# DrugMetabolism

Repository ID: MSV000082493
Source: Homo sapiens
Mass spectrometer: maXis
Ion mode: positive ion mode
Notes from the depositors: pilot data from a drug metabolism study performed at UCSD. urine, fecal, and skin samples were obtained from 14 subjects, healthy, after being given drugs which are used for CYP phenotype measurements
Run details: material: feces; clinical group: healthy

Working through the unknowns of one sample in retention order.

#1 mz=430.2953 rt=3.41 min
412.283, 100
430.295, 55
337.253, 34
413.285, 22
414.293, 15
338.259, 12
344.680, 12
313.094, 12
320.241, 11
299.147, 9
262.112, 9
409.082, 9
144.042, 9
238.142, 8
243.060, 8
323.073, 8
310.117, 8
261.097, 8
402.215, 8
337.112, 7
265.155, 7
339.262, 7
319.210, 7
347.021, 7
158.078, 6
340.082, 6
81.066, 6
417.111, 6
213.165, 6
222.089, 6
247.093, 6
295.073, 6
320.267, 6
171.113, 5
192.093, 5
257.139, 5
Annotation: Best ion formula, uncertain: C26H40NO4+. Confidence 0.55.
Fragment ions: 144.042 C9H6NO+; 213.165 C16H21+; 222.089 C15H12NO+; 238.142 C13H20NO3+ loss of C13H20O; 247.093 C14H15O4+ loss of C12H25N; 337.253 C24H33O+ loss of C2H7NO3; 412.283 C26H38NO3+ loss of H2O; 430.295 C26H40NO4+ (precursor)

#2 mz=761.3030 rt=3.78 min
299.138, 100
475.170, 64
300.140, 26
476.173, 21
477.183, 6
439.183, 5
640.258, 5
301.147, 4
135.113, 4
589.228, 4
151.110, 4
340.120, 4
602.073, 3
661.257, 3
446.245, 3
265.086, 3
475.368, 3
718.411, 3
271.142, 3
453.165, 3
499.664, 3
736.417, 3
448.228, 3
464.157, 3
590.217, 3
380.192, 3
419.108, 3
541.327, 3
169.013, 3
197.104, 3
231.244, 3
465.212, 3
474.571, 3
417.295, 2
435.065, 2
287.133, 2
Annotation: Best ion formula, uncertain: C39H45N4O12+. Confidence 0.69.
Ranked candidates for C39H44N4O12 [M+H]+: Bilirubin glucuronide, C=CC1=C(C)C(=Cc2[nH]c(Cc3[nH]c(C=C4NC(=O)C(C)=C4C=C)c(C)c3CCC(=O)O)c(CCC(=O)OC3OC(C(=O)O)C(O)C(O)C3O)c2C)NC1=O, p=0.30; mono(glucosyluronic acid)bilirubin, C=CC1=C(C)C(=Cc2[nH]c(Cc3[nH]c(C=C4NC(=O)C(C)=C4C=C)c(C)c3CCC(=O)OC3OC(C(=O)O)C(O)C(O)C3O)c(CCC(=O)O)c2C)NC1=O, p=0.12; C=CC1=C(C)C(=Cc2[nH]c(Cc3[nH]c(C=C4NC(=O)C(C)=C4C=C)c(C)c3CCC(=O)O)c(CCC(=O)OC3C(O)OC(C(=O)O)C(O)C3O)c2C)NC1=O, p=0.08; other, p=0.50
Fragment ions: 299.138 C17H19N2O3+

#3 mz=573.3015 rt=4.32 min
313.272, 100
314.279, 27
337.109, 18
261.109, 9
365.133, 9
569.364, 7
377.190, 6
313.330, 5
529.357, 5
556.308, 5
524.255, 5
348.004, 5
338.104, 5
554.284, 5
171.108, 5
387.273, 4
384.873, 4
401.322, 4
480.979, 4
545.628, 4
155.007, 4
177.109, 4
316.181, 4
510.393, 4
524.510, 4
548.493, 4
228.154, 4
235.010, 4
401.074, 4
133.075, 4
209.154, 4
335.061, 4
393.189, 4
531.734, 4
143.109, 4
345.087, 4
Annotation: A weak lead: LPI 16:0, C25H49O12P, [M+H]+. Confidence 0.59.
Fragment ions: 313.272 C19H37O3+; 377.190 C14H34O9P+ loss of C11H16O3; 387.273 C21H39O6+ loss of C4H11O6P; 401.322 C23H45O5+ loss of C2H5O7P

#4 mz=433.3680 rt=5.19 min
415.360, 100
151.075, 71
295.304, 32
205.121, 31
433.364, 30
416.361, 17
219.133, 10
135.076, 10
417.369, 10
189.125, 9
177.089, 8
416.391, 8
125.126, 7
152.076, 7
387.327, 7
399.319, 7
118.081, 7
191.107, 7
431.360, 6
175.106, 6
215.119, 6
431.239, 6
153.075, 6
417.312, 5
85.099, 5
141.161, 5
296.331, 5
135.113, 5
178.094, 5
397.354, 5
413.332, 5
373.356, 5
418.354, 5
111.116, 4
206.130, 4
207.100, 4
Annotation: Ion C28H49O3+, likely [M+H]+ of C28H48O3; structure open. Class: Prenol lipids. Confidence 0.75.
Ranked candidates for C28H48O3 [M+H]+: 13'-Hydroxy-gamma-tocopherol, Cc1c(O)cc2c(c1C)OC(C)(CCCC(C)CCCC(C)CCCC(C)CO)CC2, p=0.18; Cc1cc(O)c(C)c2c1OC(C)(CCCC(C)CCCC(C)CCCC(C)CO)CC2 (in silico), p=0.08; CC1=C(C)C2(O)OC(C)(CCCC(C)CCCC(C)CCCC(C)C)CCC2=CC1=O, p=0.06; gamma-tocopherylquinone, CC1=C(C)C(=O)C(CCC(C)(O)CCCC(C)CCCC(C)CCCC(C)C)=CC1=O, p=0.04; other, p=0.64
Fragment ions: 111.116 C8H15+; 151.075 C9H11O2+; 177.089 C11H13O2+; 189.125 C13H17O+; 191.107 C12H15O2+; 205.121 C13H17O2+; 207.100 C12H15O3+; 387.327 C26H43O2+ loss of C2H6O; 415.360 C28H47O2+ loss of H2O; 433.364 C28H49O3+ (precursor)

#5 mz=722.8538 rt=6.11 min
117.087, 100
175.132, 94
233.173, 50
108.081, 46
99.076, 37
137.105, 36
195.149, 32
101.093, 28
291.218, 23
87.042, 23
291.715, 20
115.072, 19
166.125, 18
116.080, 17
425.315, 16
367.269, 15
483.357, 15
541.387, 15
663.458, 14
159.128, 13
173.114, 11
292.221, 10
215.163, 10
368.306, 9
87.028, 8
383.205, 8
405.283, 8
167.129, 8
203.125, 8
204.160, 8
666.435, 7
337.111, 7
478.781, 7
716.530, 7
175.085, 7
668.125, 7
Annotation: Low-mass fragments fit 108.081 C7H10N+, 87.042 C4H7O2+.
